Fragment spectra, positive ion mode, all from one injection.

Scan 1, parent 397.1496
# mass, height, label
325.0812, 0.06, 
308.8686, 0.06, 
128.0421, 0.11, 
127.0389, 0.24, C6H7O3+
114.0307, 0.05, 
109.0285, 0.07, C6H5O2+
103.0387, 0.26, C4H7O3+
99.0439, 0.14, C5H7O2+
92.0574, 0.56, 
91.0540, 1.00, C7H7+
86.0314, 0.07, 
85.0282, 0.26, C4H5O2+
81.0332, 0.12, C5H5O+
69.0333, 0.06, C4H5O+
The ion is C19H25O9+. RT = 5.0 min.
Chance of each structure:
- CC(O)(CC(=O)O)CC(=O)OCC1OC(OCc2ccccc2)C(O)C(O)C1O as [M+H-H2O]+ 0.30
- CC(=O)OCC1OC(OCc2ccccc2)C(O)C(OC(C)=O)C1OC(C)=O as [M+H]+ 0.12
- none of these 0.58

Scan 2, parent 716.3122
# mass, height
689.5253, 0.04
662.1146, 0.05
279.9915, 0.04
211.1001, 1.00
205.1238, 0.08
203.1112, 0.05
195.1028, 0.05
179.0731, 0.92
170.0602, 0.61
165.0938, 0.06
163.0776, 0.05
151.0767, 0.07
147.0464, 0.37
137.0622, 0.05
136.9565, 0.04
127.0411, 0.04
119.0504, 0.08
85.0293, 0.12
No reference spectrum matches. No confident formula. RT = 5.3 min

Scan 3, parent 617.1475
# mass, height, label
617.1465, 0.24, precursor
558.6406, 0.02, 
471.0912, 0.05, C23H19O11+ (C4H11NaO4 lost)
331.0997, 1.00, C12H20NaO9+
309.0367, 0.18, C15H10NaO6+
308.0291, 0.15, C15H9NaO6+•
243.0831, 0.02, 
212.1470, 0.02, 
185.0423, 0.05, C6H10NaO5+
[M+Na]+ of C27H30O15; probably kaempferol-3-O-rutinoside, CC1OC(OCC2OC(Oc3c(-c4ccc(O)cc4)oc4cc(O)cc(O)c4c3=O)C(O)C(O)C2O)C(O)C(O)C1O or a near isomer. Class: Flavonoids. RT = 4.9 min.
Chance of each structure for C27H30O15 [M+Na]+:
- kaempferol-3-O-rutinoside, CC1OC(OCC2OC(Oc3c(-c4ccc(O)cc4)oc4cc(O)cc(O)c4c3=O)C(O)C(O)C2O)C(O)C(O)C1O 0.83
- none of these 0.17

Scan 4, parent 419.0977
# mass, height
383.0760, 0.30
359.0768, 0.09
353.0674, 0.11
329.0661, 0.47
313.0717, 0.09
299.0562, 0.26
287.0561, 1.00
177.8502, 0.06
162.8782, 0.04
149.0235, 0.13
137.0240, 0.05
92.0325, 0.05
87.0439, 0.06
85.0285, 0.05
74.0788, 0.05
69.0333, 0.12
The ion is C20H19O10+. RT = 4.8 min

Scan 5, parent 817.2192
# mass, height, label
789.2778, 0.02, 
715.9185, 0.02, 
399.6624, 0.02, 
351.1075, 0.07, C17H19O8+
287.0919, 0.03, 
287.0554, 0.64, C15H11O6+
207.0883, 0.04, 
207.0654, 1.00, C11H11O4+
207.0424, 0.02, 
175.0390, 0.34, C10H7O3+
147.0437, 0.04, C9H7O2+
119.0489, 0.03, 
Tentatively COc1cc(C=CC(=O)OCC2OC(Oc3cc(O)c4c(=O)c(OC5OC(CO)C(O)C(O)C5O)c(-c5ccc(O)cc5)oc4c3)C(O)C(O)C2O)cc(OC)c1O or a related isomer (C38H40O20, [M+H]+). RT = 5.3 min.
Chance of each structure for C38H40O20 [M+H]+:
- COc1cc(C=CC(=O)OCC2OC(Oc3cc(O)c4c(=O)c(OC5OC(CO)C(O)C(O)C5O)c(-c5ccc(O)cc5)oc4c3)C(O)C(O)C2O)cc(OC)c1O 0.24
- COc1cc(C=CC(=O)OCC2OC(Oc3ccc(-c4oc5cc(O)cc(O)c5c(=O)c4OC4OC(CO)C(O)C(O)C4O)cc3)C(O)C(O)C2O)cc(OC)c1O 0.13
- COc1cc(C=CC(=O)OC2C(COC3OC(CO)C(O)C(O)C3O)OC(Oc3cc4c(O)cc(=O)cc-4oc3-c3ccc(O)c(O)c3)C(O)C2O)cc(OC)c1O 0.10
- COc1cc(C=CC(=O)OCC2OC(Oc3c(-c4ccc(O)cc4)oc4cc(OC5OC(CO)C(O)C(O)C5O)cc(O)c4c3=O)C(O)C(O)C2O)cc(OC)c1O 0.09
- COc1cc(C=CC(=O)OC2C(Oc3c(-c4ccc(OC5OC(CO)C(O)C(O)C5O)cc4)oc4cc(O)cc(O)c4c3=O)OC(CO)C(O)C2O)cc(OC)c1O 0.05
- none of these 0.39

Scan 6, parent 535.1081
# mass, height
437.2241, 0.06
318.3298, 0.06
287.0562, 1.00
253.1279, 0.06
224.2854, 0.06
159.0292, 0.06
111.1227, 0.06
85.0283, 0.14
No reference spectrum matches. No confident formula. Small ions: 159.0292 C6H7O5+, 85.0283 C4H5O2+. RT = 5.3 min

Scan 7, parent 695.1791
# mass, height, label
649.1423, 0.41, 
607.1302, 0.05, C27H27O16+ (C2H9NaO2 lost)
581.1539, 0.07, 
579.0385, 0.03, 
563.1417, 0.23, 
539.1415, 0.22, 
487.0887, 0.11, C14H24NaO17+
459.7957, 0.04, 
397.0212, 0.04, 
371.0767, 0.11, C19H15O8+
357.4156, 0.03, 
347.0975, 1.00, C14H19O10+
329.0831, 0.05, C12H18NaO9+
325.0348, 0.37, C17H9O7+
324.9915, 0.06, 
217.0506, 0.04, 
191.0816, 0.04, 
185.0435, 0.08, C8H9O5+
Tentative composition C29H36NaO18+. RT = 4.8 min

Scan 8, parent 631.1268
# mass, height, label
615.1312, 0.10, 
471.0899, 0.15, C21H20NaO11+ (C6H8O5 lost)
347.0945, 1.00, C12H20NaO10+
331.0931, 0.03, 
330.0872, 0.03, 
329.0841, 0.29, C12H18NaO9+
309.0370, 0.12, C15H10NaO6+
308.0294, 0.08, 
259.0789, 0.06, C9H16NaO7+
185.0418, 0.15, C6H10NaO5+
Ion C27H28NaO16+, likely [M+Na]+ of C27H28O16; structure open. RT = 4.6 min

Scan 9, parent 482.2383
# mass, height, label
165.1275, 0.05, C11H17O+
153.1275, 1.00, C10H17O+
145.0497, 0.05, C6H9O4+
135.1168, 0.54, C10H15+
133.0496, 0.11, C5H9O4+
127.0389, 0.05, C6H7O3+
115.0388, 0.38, C5H7O3+
109.1010, 0.06, C8H13+
107.0854, 0.24, C8H11+
97.0282, 0.50, C5H5O2+
95.0853, 0.07, C7H11+
93.0697, 0.24, C7H9+
87.0438, 0.30, C4H7O2+
85.0282, 0.24, C4H5O2+
81.0697, 0.13, C6H9+
71.0489, 0.05, C4H7O+
69.0697, 0.08, C5H9+
69.0333, 0.39, C4H5O+
Tentative composition C24H36NO9+. This ion alone may not settle the call. RT = 4.8 min

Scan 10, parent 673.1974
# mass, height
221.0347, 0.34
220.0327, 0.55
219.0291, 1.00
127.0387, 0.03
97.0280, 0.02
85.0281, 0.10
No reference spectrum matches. No confident formula. Small ions: 85.0281 C4H5O2+. RT = 4.8 min

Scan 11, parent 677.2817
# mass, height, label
480.1773, 0.32, 
450.1668, 0.20, 
383.1264, 0.13, 
365.1142, 0.13, 
357.1463, 0.20, C22H19N3O2+•
339.1349, 0.22, 
329.1136, 0.21, C17H17N2O5+
313.1552, 0.17, C18H21N2O3+
311.1032, 0.16, C17H15N2O4+
261.1244, 0.13, 
243.1132, 0.21, C14H15N2O2+
228.1390, 0.24, C15H18NO+
217.1340, 0.37, C13H17N2O+
216.1385, 0.23, C14H18NO+
166.0864, 1.00, C9H12NO2+
138.0913, 0.64, C8H12NO+
136.0755, 0.14, C8H10NO+
122.0600, 0.27, C7H8NO+
Tentative composition C35H41N4O10+. This ion alone may not settle the call. RT = 5.1 min

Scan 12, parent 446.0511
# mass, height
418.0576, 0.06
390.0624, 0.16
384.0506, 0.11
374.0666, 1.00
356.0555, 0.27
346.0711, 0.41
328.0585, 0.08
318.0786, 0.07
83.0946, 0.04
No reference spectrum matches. Formula candidates: C24H16NO4S2+ 0.09. RT = 4.8 min

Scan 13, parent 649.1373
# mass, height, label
649.1373, 0.20, precursor
631.1273, 0.10, C27H28NaO16+ (H2O lost)
487.0837, 0.13, C21H20NaO12+ (C6H10O5 lost)
347.0945, 1.00, C12H20NaO10+
329.0841, 0.25, C12H18NaO9+
325.0312, 0.11, C15H10NaO7+
324.0243, 0.07, 
259.0787, 0.04, C9H16NaO7+
185.0416, 0.11, C6H10NaO5+
[M+Na]+ of C27H30O17; probably Quercetin 3-O-sophoroside, O=c1c(OC2OC(CO)C(O)C(O)C2OC2OC(CO)C(O)C(O)C2O)c(-c2ccc(O)c(O)c2)oc2cc(O)cc(O)c12 or a near isomer. RT = 4.5 min

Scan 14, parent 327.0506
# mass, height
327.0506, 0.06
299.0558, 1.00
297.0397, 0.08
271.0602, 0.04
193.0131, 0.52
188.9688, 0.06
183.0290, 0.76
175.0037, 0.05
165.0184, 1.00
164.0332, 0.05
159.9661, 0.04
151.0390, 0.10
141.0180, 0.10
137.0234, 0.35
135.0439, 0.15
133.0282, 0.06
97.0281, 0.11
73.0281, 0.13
Tentative composition C17H11O7+. RT = 4.3 min

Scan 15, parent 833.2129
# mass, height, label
575.1357, 0.03, 
345.0607, 0.51, C17H13O8+
331.2352, 0.03, 
327.0503, 0.03, 
273.8794, 0.03, 
207.0652, 1.00, C11H11O4+
175.0391, 0.39, C10H7O3+
156.0785, 0.02, 
149.8060, 0.03, 
147.0436, 0.11, C9H7O2+
145.0209, 0.02, 
119.0489, 0.06, C8H7O+
116.1161, 0.02, 
Tentative composition C38H41O21+. RT = 5.1 min

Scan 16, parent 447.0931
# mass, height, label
401.0852, 0.04, 
383.0754, 0.11, C20H15O8+ (CH2O2 + H2O lost)
365.0648, 0.07, C20H13O7+ (CH6O4 lost)
353.0648, 0.14, C19H13O7+ (C2H6O4 lost)
341.0656, 0.02, 
337.0698, 0.08, C19H13O6+ (C2H6O5 lost)
329.0652, 0.03, 
327.0491, 0.07, C17H11O7+ (C4H8O4 lost)
323.0548, 0.28, C18H11O6+ (C3H8O5 lost)
311.0552, 0.04, 
309.0758, 0.10, C18H13O5+ (C3H6O6 lost)
299.0550, 1.00, C16H11O6+ (C5H8O5 lost)
297.0391, 0.04, C16H9O6+ (C5H10O5 lost)
283.0597, 0.02, 
281.0443, 0.05, C16H9O5+ (C5H10O6 lost)
271.0601, 0.06, C15H11O5+ (C6H8O6 lost)
269.0445, 0.36, C15H9O5+ (C6H10O6 lost)
261.0398, 0.04, 
Ion C21H19O11+, likely [M+H]+ of C21H18O11; structure open. RT = 4.3 min

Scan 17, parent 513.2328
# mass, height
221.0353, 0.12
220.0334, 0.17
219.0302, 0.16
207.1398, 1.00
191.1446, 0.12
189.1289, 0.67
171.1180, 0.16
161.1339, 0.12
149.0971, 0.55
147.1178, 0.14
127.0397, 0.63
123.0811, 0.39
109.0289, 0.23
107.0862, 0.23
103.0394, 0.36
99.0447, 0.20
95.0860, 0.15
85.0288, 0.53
The ion is C25H37O11+. This ion alone may not settle the call. RT = 4.9 min

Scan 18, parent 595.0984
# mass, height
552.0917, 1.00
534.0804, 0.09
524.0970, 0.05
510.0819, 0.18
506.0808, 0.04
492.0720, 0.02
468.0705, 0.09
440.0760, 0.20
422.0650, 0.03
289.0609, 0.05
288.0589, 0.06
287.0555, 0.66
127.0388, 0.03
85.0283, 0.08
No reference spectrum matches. No confident formula. Losses from the precursor: HNCO to 552.0917. Small ions: 85.0283 C4H5O2+. RT = 4.6 min

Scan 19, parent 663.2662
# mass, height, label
450.1674, 0.14, 
365.1146, 0.14, C23H15N3O2+•
357.1460, 0.16, C22H19N3O2+•
339.1352, 0.23, 
329.1140, 0.29, 
313.1560, 0.19, 
311.1035, 0.27, 
261.1238, 0.14, C14H17N2O3+
243.1132, 0.36, C14H15N2O2+
228.1389, 0.20, C15H18NO+
217.1342, 0.33, C13H17N2O+
216.1384, 0.20, C14H18NO+
174.0914, 0.16, C11H12NO+
166.0865, 1.00, C9H12NO2+
138.0913, 0.79, C8H12NO+
136.0758, 0.26, C8H10NO+
122.0599, 0.30, C7H8NO+
94.0648, 0.15, C6H8N+
Tentative composition C34H39N4O10+. RT = 5.0 min

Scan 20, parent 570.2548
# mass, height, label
249.1127, 1.00, C14H17O4+
219.1011, 0.07, C13H15O3+
211.0969, 0.33, C11H15O4+
201.8266, 0.05, 
179.0709, 0.29, C10H11O3+
170.0576, 0.25, C8H10O4+•
167.8515, 0.04, 
147.0438, 0.09, C9H7O2+
145.9968, 0.05, 
137.0592, 0.09, C8H9O2+
131.0492, 0.07, C9H7O+
119.0493, 0.05, C8H7O+
Ion C27H40NO12+, likely [M+NH4]+ of C27H36O12; structure open. RT = 4.6 min

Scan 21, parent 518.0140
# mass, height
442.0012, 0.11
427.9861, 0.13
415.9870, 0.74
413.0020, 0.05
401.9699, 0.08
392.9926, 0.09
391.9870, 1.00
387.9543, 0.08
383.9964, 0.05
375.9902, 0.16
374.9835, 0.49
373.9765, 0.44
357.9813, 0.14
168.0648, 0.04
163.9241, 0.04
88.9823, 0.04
Reads as inorganic or metal-containing ion. RT = 4.5 min

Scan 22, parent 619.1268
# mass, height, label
619.1257, 0.17, precursor
325.0313, 0.12, C15H10NaO7+
324.0236, 0.09, 
317.0838, 1.00, C11H18NaO9+
229.0681, 0.02, 
Tentatively Quercetin 3-sambubioside, O=c1c(OC2OC(CO)C(O)C(O)C2OC2OCC(O)C(O)C2O)c(-c2ccc(O)c(O)c2)oc2cc(O)cc(O)c12 or a related isomer (C26H28O16, [M+Na]+). RT = 4.4 min.
Chance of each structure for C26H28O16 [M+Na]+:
- Quercetin 3-sambubioside, O=c1c(OC2OC(CO)C(O)C(O)C2OC2OCC(O)C(O)C2O)c(-c2ccc(O)c(O)c2)oc2cc(O)cc(O)c12 0.29
- Quercetin-3-O-vicianoside, O=c1c(OC2OC(COC3OCC(O)C(O)C3O)C(O)C(O)C2O)c(-c2ccc(O)c(O)c2)oc2cc(O)cc(O)c12 0.05
- none of these 0.66

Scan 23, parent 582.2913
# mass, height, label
578.8085, 0.04, 
211.0969, 0.69, C11H15O4+
195.1015, 0.11, C11H15O3+
181.0499, 1.00, C9H9O4+
179.0706, 0.94, C10H11O3+
170.0576, 0.62, C8H10O4+•
169.0134, 0.71, C7H5O5+
165.0917, 0.09, C10H13O2+
163.0754, 0.10, C10H11O2+
155.0702, 0.04, C8H11O3+
154.0621, 0.05, 
151.0756, 0.14, C9H11O2+
147.0442, 0.37, C9H7O2+
141.0181, 0.11, C6H5O4+
137.0595, 0.07, C8H9O2+
123.0079, 0.09, 
119.0493, 0.09, C8H7O+
105.8992, 0.04, 
Tentative composition C29H44NO11+. RT = 5.4 min

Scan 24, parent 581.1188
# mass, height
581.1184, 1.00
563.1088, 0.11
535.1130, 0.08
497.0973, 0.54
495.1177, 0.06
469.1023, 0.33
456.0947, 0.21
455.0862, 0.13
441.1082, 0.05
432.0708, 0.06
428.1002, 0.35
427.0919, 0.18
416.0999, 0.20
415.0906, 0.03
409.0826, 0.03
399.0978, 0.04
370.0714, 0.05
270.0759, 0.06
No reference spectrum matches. Formula candidates: C31H21N2O10+ 0.37; C17H26N4NaO17+ 0.10. Losses from the precursor: CH2O2 to 535.1130, C3H2O3 to 495.1177. RT = 4.2 min

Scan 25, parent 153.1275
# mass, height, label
129.9853, 0.09, 
121.0285, 0.09, 
115.9698, 0.08, 
111.9680, 0.09, 
107.0855, 0.12, C8H11+ (C2H6O lost)
97.9594, 0.06, 
95.0490, 0.08, C6H7O+ (C4H10 lost)
93.0697, 0.15, C7H9+ (C3H8O lost)
91.0542, 0.13, C7H7+ (C3H10O lost)
88.9521, 0.39, 
81.0697, 0.56, C6H9+ (C4H8O lost)
79.0541, 0.33, C6H7+ (C4H10O lost)
70.9416, 1.00, 
69.0697, 0.10, C5H9+ (C5H8O lost)
67.0541, 0.12, C5H7+ (C5H10O lost)
65.0384, 0.16, C5H5+ (C5H12O lost)
59.0490, 0.08, C3H7O+ (C7H10 lost)
55.0541, 0.21, C4H7+ (C6H10O lost)
Ion C10H17O+, likely [M+H]+ of C10H16O; structure open. RT = 4.8 min.
Chance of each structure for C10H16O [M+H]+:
- Perillyl alcohol, C=C(C)C1CC=C(CO)CC1 0.08
- Pinocarveol, C=C1C(O)CC2CC1C2(C)C 0.06
- none of these 0.86

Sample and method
Source: Piper
MS platform: Orbitrap ID-X
Preparation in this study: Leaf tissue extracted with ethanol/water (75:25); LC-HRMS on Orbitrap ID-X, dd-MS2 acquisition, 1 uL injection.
Material: leaf
Method: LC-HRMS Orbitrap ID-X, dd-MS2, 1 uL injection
Extract: ethanol/water 75:25
Dataset: Piper Plants LC-HRMS Screening
Tags: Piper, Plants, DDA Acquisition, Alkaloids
